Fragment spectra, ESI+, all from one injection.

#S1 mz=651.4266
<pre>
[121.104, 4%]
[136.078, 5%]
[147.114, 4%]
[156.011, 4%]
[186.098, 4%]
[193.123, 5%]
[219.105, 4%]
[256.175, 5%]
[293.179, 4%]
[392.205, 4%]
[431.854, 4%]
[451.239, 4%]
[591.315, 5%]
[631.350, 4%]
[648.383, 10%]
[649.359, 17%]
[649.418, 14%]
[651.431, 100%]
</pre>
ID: No annotation. Observed at 4.6 min.

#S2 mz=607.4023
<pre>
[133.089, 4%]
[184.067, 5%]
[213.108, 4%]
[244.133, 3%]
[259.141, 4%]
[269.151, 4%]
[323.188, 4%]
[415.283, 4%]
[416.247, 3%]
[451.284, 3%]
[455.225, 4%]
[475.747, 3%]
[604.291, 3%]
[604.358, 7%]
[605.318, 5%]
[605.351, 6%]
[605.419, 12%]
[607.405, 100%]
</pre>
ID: Best ion formula, uncertain: C29H60NaO11+. This ion alone may not settle the call. Observed at 4.6 min.

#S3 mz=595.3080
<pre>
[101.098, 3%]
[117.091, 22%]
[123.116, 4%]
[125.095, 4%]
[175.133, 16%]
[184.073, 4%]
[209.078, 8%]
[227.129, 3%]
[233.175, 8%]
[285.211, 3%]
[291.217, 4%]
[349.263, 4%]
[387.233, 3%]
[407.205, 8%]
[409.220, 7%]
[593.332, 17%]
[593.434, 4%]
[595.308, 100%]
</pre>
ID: Best ion formula, uncertain: C29H48NaO11+. Observed at 4.9 min.
Fragment ions: 117.091 C6H13O2+; 125.095 C8H13O+; 175.133 C9H19O3+; 184.073 C9H12O4+•; 209.078 C9H14NaO4+; 233.175 C12H25O4+; 291.217 C15H31O5+; 409.220 C20H34NaO7+; 595.308 C29H48NaO11+ (precursor)

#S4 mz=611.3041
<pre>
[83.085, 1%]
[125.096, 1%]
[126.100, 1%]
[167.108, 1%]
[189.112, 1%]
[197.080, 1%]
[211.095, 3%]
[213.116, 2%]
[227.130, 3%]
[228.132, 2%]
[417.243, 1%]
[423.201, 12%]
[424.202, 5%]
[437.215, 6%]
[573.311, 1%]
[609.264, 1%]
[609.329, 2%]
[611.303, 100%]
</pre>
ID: Best ion formula, uncertain: C29H48NaO12+. Observed at 4.9 min.
Fragment ions: 125.096 C8H13O+; 189.112 C9H17O4+; 211.095 C9H16NaO4+; 423.201 C22H31O8+; 437.215 C21H34NaO8+; 611.303 C29H48NaO12+ (precursor)

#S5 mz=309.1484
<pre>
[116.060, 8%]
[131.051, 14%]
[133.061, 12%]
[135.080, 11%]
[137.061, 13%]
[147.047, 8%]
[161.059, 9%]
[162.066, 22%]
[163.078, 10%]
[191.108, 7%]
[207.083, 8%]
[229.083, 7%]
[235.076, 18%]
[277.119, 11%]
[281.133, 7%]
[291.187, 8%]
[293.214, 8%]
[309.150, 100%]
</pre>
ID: Best ion formula, uncertain: C20H21O3+. Observed at 4.6 min.

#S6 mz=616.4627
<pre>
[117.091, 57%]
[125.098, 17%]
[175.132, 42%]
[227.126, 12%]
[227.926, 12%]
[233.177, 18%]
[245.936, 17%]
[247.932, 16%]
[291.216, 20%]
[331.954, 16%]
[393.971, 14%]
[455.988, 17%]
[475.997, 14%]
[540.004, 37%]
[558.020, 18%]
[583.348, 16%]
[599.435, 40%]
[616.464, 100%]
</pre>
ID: Ion formula C30H66NO11+; adduct and structure open. Observed at 4.8 min.

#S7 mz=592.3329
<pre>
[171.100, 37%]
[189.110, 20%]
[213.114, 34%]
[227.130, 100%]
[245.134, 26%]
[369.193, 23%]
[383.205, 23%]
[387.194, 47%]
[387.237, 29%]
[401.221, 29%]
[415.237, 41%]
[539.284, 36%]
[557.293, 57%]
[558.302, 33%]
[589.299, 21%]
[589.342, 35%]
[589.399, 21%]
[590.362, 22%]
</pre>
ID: Best ion formula, uncertain: C28H50NO12+. A better scan would help confirm this. Observed at 4.7 min.

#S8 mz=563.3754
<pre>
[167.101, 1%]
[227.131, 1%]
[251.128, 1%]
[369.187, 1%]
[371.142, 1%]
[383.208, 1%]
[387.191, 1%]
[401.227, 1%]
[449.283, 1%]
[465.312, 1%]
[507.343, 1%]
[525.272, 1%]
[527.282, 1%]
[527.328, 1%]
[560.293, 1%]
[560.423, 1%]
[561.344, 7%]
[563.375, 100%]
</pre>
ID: Ion formula C27H56NaO10+; adduct and structure open. This ion alone may not settle the call. Observed at 4.5 min.

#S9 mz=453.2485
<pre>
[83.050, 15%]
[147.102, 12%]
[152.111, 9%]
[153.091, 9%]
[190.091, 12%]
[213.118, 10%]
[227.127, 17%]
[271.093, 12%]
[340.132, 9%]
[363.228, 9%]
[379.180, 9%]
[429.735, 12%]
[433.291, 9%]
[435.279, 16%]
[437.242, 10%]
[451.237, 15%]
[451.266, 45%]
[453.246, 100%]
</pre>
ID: Best ion formula, uncertain: C24H37O8+. This ion alone may not settle the call. Observed at 4.6 min.

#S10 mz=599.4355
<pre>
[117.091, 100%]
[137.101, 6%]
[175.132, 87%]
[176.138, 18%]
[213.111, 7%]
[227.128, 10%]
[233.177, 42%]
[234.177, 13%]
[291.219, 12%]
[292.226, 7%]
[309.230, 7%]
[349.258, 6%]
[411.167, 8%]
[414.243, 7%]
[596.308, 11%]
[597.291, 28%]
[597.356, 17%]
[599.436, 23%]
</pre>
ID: [M+H]+ of C30H62O11; a weak lead is PPG (10), CC(O)COC(C)COC(C)COC(C)COC(C)COC(C)COC(C)COC(C)COC(C)COC(C)CO or something close to it. A better scan would help confirm this. Confidence 0.69. Observed at 4.8 min.
Structure candidates for C30H62O11 [M+H]+, most likely first: PPG (10), CC(O)COC(C)COC(C)COC(C)COC(C)COC(C)COC(C)COC(C)COC(C)COC(C)CO 42%; CC(O)COC(C)COC(C)COC(C)COC(C)COCC(C)OCC(C)OCC(C)OCC(C)OCC(C)O 15%; not listed 43%
Fragment ions: 117.091 C6H13O2+; 175.132 C9H19O3+; 227.128 C12H19O4+; 349.258 C18H37O6+; 599.436 C30H63O11+ (precursor)

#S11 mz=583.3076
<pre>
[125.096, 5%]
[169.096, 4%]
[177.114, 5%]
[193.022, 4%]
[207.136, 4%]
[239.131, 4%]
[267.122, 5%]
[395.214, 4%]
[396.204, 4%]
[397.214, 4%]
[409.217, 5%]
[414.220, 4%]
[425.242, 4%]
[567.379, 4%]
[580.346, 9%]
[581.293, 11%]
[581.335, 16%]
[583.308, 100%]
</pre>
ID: Best ion formula, uncertain: C28H48NaO11+. This ion alone may not settle the call. Observed at 4.8 min.

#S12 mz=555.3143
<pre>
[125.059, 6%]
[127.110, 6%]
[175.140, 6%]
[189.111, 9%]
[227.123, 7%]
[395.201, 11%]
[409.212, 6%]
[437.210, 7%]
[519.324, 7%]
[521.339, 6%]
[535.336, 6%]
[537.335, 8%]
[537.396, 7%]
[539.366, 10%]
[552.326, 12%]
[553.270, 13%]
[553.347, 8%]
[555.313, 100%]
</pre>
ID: Best ion formula, uncertain: C27H48NaO10+. This ion alone may not settle the call. Observed at 4.7 min.

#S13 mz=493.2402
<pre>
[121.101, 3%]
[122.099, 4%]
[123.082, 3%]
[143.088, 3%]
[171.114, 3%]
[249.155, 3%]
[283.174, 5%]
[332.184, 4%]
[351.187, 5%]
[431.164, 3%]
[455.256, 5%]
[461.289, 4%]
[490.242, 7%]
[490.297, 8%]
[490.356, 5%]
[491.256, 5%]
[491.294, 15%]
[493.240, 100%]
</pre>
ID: Best ion formula, uncertain: C24H38NaO9+. This ion alone may not settle the call. Observed at 4.6 min.

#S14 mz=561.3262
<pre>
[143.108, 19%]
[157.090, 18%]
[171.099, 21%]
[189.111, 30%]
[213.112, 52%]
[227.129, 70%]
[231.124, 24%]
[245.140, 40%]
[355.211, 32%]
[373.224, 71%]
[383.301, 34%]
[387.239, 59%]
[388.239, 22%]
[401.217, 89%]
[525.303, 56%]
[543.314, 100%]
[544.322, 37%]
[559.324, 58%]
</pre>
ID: Ion formula C28H49O11+; adduct and structure open. A better scan would help confirm this. Observed at 4.8 min.

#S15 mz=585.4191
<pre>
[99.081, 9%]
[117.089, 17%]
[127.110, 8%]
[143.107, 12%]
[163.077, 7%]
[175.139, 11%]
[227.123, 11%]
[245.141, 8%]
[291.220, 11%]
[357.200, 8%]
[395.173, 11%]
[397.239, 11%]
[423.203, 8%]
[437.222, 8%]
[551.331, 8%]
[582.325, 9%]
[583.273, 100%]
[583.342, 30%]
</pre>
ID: Best ion formula, uncertain: C29H61O11+. A better scan would help confirm this. Much of the strong signal is not assigned to this ion. Observed at 4.6 min.

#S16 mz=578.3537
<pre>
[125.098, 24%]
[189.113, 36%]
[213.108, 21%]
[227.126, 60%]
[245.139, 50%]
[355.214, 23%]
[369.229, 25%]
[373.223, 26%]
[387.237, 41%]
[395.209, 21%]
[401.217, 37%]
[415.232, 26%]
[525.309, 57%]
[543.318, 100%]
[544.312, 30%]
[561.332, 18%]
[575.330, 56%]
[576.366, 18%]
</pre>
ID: Ion formula C28H52NO11+; adduct and structure open. A better scan would help confirm this. Confidence 0.92. Observed at 4.8 min.
Fragment ions: 189.113 C9H17O4+; 245.139 C12H21O5+; 369.229 C20H33O6+; 373.223 C19H33O7+; 387.237 C20H35O7+; 401.217 C20H33O8+; 415.232 C21H35O8+; 543.318 C28H47O10+ (H2O + NH3 lost); 544.312 C27H46NO10+ (CH6O lost)

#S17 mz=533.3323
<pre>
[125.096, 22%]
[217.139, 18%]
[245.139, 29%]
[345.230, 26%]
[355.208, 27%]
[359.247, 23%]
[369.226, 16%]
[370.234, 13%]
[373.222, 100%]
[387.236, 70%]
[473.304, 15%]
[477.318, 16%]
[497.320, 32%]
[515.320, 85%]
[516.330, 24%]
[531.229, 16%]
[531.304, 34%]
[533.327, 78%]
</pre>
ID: By mass alone: 125.096 C8H13O+. Observed at 4.7 min.

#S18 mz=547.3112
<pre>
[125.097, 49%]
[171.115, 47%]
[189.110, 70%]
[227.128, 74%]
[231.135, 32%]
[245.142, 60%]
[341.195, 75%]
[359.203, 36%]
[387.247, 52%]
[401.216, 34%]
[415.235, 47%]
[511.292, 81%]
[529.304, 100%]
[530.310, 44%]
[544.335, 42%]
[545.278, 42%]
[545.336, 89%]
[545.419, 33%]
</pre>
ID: Neutral losses: 2 H2O to 511.292. By mass alone: 125.097 C8H13O+. Observed at 4.6 min.

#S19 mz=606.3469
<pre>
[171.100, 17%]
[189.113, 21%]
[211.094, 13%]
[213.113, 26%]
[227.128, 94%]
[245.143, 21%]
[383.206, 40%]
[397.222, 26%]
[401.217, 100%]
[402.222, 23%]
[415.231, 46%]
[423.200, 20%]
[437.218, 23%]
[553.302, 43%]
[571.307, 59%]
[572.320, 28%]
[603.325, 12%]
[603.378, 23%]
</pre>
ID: Best ion formula, uncertain: C29H52NO12+. Observed at 4.9 min.
Fragment ions: 189.113 C9H17O4+; 213.113 C11H17O4+; 227.128 C12H19O4+; 383.206 C20H31O7+; 397.222 C21H33O7+; 401.217 C20H33O8+; 415.231 C21H35O8+; 553.302 C29H45O10+ (2 H2O + NH3 lost); 572.320 C29H48O11+•

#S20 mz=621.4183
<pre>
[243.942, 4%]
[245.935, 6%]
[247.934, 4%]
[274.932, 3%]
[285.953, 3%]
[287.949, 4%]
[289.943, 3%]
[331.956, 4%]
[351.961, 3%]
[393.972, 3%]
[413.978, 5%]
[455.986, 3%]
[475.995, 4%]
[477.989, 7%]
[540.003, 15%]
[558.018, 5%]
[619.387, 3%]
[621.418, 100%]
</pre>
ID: Ion formula C30H62NaO11+; adduct and structure open. This ion alone may not settle the call. Observed at 4.8 min.

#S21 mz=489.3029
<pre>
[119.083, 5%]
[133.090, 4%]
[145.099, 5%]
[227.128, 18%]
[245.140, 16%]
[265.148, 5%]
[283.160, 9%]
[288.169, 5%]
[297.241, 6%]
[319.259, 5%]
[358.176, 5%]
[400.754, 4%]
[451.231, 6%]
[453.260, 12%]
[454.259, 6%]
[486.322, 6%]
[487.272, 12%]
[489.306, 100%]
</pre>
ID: Best ion formula, uncertain: C23H46NaO9+. This ion alone may not settle the call. Observed at 4.6 min.

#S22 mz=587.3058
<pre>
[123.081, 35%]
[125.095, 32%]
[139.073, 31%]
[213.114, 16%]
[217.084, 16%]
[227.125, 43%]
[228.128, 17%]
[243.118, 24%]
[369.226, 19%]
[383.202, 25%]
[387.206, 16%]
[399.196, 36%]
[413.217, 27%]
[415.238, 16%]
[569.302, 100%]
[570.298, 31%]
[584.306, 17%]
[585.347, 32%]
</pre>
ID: By mass alone: 123.081 C8H11O+. Observed at 4.7 min.

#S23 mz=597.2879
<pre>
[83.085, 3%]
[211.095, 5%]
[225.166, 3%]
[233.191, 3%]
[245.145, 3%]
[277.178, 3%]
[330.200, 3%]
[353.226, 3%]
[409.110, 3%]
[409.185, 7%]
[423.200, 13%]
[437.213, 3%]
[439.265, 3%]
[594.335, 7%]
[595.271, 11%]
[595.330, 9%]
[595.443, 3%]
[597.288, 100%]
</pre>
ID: Best ion formula, uncertain: C28H46NaO12+. Observed at 4.7 min.

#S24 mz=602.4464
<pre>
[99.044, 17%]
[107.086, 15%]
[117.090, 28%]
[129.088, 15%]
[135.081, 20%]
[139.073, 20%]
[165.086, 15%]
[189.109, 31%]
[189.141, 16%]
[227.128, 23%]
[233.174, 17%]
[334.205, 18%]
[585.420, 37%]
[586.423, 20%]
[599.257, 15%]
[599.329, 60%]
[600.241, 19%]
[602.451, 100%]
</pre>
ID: Neutral losses: NH3 to 585.420. By mass alone: 135.081 C9H11O+, 107.086 C8H11+. Observed at 4.6 min.

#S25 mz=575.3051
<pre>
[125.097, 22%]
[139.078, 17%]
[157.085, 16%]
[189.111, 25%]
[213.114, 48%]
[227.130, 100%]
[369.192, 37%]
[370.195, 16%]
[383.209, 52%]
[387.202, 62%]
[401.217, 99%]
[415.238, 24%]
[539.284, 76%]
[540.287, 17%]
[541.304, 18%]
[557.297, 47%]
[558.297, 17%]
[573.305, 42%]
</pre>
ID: Best ion formula, uncertain: C28H47O12+. A better scan would help confirm this. Observed at 4.7 min.
